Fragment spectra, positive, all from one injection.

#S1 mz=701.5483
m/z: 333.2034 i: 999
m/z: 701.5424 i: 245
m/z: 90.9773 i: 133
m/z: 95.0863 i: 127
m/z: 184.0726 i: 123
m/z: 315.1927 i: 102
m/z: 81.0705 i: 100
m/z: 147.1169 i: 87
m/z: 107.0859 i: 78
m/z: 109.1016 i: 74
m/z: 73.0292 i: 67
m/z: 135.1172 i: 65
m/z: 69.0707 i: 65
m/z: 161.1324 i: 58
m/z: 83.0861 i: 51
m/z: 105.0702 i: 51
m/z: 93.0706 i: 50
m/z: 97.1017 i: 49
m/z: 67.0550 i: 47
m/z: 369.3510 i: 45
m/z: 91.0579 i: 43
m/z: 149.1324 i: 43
Best ion formula, uncertain: C45H74NaO4+. Retention time: 21.8 min.

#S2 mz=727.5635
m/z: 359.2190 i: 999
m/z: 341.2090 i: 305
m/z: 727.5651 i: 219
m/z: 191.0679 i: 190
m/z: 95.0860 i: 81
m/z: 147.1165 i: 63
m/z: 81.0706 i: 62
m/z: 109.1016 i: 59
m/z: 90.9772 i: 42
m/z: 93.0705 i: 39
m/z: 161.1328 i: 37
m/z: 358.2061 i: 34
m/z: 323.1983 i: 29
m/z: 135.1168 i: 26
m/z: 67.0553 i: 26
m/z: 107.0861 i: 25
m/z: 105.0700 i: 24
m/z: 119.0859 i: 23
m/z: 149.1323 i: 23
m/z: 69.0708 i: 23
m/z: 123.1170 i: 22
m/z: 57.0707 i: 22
Best ion formula, uncertain: C47H76NaO4+. Retention time: 21.9 min.

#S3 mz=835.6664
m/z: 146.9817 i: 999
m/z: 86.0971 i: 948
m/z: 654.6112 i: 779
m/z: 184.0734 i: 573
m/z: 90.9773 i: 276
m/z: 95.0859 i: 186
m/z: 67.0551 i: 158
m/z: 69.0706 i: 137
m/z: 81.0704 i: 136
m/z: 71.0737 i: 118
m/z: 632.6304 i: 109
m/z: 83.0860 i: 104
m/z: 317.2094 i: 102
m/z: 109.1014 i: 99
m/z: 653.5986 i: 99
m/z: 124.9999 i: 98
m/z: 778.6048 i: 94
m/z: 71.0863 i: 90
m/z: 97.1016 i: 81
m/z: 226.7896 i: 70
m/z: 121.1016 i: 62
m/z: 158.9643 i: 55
Small ions: 109.1014 C8H13+, 97.1016 C7H13+, 95.0859 C7H11+, 86.0971 C5H12N+, 83.0860 C6H11+, 81.0704 C6H9+, 71.0863 C5H11+, 69.0706 C5H9+, 67.0551 C5H7+. No confident formula. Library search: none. Retention time: 21.9 min.

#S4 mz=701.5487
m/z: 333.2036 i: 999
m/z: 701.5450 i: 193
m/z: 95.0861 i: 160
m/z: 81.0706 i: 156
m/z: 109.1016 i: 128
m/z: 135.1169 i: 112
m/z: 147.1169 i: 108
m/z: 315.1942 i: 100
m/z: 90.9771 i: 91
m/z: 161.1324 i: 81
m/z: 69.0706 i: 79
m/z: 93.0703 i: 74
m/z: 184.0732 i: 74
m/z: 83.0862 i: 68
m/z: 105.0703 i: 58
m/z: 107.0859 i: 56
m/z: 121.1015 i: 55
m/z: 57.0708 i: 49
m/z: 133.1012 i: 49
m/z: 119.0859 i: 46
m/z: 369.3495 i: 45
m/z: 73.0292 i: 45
Best ion formula, uncertain: C45H74NaO4+. Retention time: 21.9 min.

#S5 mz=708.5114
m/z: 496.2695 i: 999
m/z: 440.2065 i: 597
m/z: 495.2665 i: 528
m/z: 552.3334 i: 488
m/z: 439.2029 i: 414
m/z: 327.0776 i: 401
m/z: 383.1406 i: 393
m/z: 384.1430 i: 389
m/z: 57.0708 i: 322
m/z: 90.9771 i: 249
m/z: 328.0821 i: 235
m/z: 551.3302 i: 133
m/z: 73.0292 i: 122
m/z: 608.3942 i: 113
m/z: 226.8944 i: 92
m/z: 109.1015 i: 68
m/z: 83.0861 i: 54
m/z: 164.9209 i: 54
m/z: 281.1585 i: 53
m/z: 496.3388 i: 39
Small ions: 109.1015 C8H13+, 83.0861 C6H11+, 73.0292 C3H5O2+. No confident formula. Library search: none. Retention time: 21.9 min.

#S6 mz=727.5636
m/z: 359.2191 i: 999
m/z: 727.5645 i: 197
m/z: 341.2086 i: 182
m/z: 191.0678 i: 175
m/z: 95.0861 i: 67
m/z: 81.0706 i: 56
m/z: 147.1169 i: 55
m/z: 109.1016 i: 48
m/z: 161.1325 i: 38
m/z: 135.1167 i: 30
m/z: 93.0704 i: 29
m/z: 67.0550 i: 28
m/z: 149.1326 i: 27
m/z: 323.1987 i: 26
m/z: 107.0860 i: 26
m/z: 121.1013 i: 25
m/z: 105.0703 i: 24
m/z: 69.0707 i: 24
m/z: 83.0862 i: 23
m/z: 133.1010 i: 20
Best ion formula, uncertain: C47H76NaO4+. Retention time: 22.0 min.

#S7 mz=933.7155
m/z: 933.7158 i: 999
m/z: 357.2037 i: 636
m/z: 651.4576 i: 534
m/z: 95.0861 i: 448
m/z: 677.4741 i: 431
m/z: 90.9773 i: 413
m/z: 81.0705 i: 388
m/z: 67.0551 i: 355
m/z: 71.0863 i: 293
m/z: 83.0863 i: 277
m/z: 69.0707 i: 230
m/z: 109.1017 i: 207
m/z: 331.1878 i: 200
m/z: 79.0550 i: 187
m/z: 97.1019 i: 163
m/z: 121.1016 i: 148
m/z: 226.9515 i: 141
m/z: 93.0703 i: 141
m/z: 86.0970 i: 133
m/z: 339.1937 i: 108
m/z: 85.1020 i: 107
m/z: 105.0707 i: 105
Small ions: 109.1017 C8H13+, 105.0707 C8H9+, 97.1019 C7H13+, 95.0861 C7H11+, 93.0703 C7H9+, 86.0970 C5H12N+, 85.1020 C6H13+, 83.0863 C6H11+, 81.0705 C6H9+, 79.0550 C6H7+, 71.0863 C5H11+, 69.0707 C5H9+, 67.0551 C5H7+. Possible markers: 86.0970 (leucine or isoleucine immonium). No confident formula. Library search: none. Retention time: 22.0 min.

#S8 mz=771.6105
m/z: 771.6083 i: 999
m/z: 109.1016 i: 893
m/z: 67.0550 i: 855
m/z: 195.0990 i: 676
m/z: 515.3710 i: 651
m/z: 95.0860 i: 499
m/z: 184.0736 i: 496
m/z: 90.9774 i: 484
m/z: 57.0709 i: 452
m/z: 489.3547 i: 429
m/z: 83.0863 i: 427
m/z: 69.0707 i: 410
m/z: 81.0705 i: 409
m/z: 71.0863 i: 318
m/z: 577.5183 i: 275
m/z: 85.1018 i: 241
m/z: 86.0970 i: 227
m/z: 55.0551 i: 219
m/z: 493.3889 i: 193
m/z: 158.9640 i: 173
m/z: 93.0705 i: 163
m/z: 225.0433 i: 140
Small ions: 109.1016 C8H13+, 95.0860 C7H11+, 93.0705 C7H9+, 86.0970 C5H12N+, 85.1018 C6H13+, 83.0863 C6H11+, 81.0705 C6H9+, 71.0863 C5H11+, 69.0707 C5H9+, 67.0550 C5H7+. No confident formula. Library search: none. Retention time: 22.0 min.

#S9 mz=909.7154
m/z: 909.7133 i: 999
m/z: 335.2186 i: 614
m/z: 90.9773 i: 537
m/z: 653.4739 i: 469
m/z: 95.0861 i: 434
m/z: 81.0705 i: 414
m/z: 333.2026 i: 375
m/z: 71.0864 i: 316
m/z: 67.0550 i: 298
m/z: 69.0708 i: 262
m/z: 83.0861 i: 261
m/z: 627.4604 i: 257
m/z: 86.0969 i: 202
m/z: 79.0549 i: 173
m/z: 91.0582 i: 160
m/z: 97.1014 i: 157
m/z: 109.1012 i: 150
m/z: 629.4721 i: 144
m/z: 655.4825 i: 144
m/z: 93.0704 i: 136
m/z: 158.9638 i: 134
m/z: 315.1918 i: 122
Small ions: 109.1012 C8H13+, 97.1014 C7H13+, 95.0861 C7H11+, 93.0704 C7H9+, 86.0969 C5H12N+, 83.0861 C6H11+, 81.0705 C6H9+, 79.0549 C6H7+, 71.0864 C5H11+, 67.0550 C5H7+. No confident formula. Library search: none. Retention time: 22.0 min.

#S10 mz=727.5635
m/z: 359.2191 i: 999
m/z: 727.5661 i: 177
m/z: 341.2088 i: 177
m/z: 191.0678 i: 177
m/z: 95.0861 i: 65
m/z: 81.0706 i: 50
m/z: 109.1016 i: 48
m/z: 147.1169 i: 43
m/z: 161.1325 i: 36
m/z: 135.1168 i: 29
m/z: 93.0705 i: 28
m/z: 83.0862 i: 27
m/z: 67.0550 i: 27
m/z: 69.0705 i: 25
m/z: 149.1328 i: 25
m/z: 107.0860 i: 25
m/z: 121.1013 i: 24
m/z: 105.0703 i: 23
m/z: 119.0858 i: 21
Best ion formula, uncertain: C47H76NaO4+. Retention time: 22.1 min.

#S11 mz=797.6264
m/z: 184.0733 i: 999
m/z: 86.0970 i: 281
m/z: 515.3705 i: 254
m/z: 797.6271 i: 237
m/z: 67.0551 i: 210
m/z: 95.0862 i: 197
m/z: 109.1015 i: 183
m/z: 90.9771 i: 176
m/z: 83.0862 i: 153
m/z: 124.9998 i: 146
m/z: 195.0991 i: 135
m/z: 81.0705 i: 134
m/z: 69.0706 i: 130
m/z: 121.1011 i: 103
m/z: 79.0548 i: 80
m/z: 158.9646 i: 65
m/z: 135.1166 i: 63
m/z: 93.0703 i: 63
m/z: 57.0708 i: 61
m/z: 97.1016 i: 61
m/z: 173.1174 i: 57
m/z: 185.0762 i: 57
Small ions: 109.1015 C8H13+, 97.1016 C7H13+, 95.0862 C7H11+, 93.0703 C7H9+, 86.0970 C5H12N+, 83.0862 C6H11+, 81.0705 C6H9+, 79.0548 C6H7+, 69.0706 C5H9+, 67.0551 C5H7+. No confident formula. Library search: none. Retention time: 22.1 min.

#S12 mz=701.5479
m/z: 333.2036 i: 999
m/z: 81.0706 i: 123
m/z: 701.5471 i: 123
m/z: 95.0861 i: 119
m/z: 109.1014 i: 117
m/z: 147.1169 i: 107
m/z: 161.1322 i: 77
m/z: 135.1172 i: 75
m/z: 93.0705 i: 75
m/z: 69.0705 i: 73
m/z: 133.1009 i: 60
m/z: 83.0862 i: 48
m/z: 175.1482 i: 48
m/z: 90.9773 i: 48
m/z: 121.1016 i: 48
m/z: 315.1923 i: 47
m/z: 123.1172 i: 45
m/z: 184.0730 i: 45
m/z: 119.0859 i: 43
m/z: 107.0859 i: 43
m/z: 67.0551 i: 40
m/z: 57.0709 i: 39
Best ion formula, uncertain: C45H74NaO4+. Retention time: 22.1 min.

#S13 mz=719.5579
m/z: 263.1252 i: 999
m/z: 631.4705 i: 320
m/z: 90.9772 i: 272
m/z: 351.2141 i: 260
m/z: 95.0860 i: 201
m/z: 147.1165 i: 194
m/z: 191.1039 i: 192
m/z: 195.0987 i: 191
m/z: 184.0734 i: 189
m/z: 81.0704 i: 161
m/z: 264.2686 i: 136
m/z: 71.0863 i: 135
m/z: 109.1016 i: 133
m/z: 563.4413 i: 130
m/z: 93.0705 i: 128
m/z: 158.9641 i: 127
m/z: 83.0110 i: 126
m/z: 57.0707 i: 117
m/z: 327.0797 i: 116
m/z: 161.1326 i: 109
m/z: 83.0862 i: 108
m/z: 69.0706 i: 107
Best ion formula, uncertain: C45H76NaO5+. Retention time: 22.1 min.

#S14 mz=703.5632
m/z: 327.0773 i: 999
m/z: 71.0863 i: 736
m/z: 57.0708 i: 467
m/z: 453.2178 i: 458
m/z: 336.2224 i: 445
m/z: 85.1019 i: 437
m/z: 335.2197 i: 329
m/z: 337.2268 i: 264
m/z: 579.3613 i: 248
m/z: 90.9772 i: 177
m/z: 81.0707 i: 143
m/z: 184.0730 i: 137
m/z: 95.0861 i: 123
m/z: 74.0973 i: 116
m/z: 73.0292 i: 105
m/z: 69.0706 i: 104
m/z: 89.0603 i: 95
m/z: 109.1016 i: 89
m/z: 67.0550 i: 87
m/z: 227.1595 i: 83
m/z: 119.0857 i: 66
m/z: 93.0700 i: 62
Best ion formula, uncertain: C45H76NaO4+. This scan alone may not settle the call. Retention time: 22.1 min.

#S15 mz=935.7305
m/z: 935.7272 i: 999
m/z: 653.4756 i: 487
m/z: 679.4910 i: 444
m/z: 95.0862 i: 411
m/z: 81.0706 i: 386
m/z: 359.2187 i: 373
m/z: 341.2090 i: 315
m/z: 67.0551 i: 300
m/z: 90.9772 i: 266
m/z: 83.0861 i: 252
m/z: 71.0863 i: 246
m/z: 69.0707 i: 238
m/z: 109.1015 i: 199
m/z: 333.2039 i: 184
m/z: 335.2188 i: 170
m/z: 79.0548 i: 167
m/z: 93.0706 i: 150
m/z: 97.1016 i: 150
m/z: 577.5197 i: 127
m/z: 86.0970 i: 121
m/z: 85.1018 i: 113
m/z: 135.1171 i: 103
Small ions: 109.1015 C8H13+, 97.1016 C7H13+, 95.0862 C7H11+, 93.0706 C7H9+, 86.0970 C5H12N+, 85.1018 C6H13+, 83.0861 C6H11+, 81.0706 C6H9+, 79.0548 C6H7+, 71.0863 C5H11+, 69.0707 C5H9+. Possible markers: 86.0970 (leucine or isoleucine immonium). No confident formula. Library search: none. Retention time: 22.2 min.

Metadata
Source given for the study: Homo sapiens
MS platform: Q Exactive Plus
Project: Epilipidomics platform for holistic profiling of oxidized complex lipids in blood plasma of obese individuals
